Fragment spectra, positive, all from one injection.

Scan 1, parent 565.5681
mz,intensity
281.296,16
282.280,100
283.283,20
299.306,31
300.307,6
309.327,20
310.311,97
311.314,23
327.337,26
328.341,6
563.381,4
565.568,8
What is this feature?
Tentatively N-[2-(hexadecanoylamino)ethyl]octadecanamide, CCCCCCCCCCCCCCCCCC(=O)NCCNC(=O)CCCCCCCCCCCCCCC or a related isomer (C36H72N2O2, [M+H]+). Class: Fatty Acyls. Estimated probability 0.59. tR 13.0 min.
Chance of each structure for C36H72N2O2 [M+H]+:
0.59 N-[2-(hexadecanoylamino)ethyl]octadecanamide, CCCCCCCCCCCCCCCCCC(=O)NCCNC(=O)CCCCCCCCCCCCCCC
0.41 none of these
Peaks:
282.280: C18H36NO+
299.306: C18H39N2O+
309.327: C20H41N2+
310.311: C20H40NO+
327.337: C20H43N2O+
565.568: precursor

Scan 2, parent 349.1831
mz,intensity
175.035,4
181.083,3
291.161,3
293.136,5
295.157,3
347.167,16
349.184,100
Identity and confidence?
Not annotated. tR 13.1 min.

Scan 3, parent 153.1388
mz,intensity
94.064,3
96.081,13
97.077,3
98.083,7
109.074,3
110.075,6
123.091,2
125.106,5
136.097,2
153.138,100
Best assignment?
The ion is C9H17N2+. Class: Azepanes. This scan alone may not settle the call. Estimated probability 0.98. tR 13.1 min.
Peaks:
96.081: C6H10N+ loss of C3H7N
97.077: C5H9N2+ loss of C4H8
123.091: C7H11N2+ loss of C2H6
153.138: precursor

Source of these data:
Sample origin: Homo sapiens
Mass spectrometer: maXis
Preparation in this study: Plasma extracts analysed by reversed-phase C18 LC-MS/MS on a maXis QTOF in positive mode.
Sample: method: C18 reversed phase, positive mode, maXis QTOF; material: blood plasma
Dataset: ONR - Human-Plasma - QTOF
Repository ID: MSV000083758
